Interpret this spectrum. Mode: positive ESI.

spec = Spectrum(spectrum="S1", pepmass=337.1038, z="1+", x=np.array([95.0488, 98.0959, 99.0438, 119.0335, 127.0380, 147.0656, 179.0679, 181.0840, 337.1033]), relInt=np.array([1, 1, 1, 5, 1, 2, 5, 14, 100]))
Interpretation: Best ion formula, uncertain: C18H18NaO5+. RT = 1.2 min

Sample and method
Sample origin: Homo sapiens
Instrument: Q Exactive
Run details: time: day 4; material: arm skin swab; extract: ethanol-water (9:1); method: C18 reverse phase, positive ESI, Q Exactive
Keywords: SEED, untargeted metabolomics, fecal
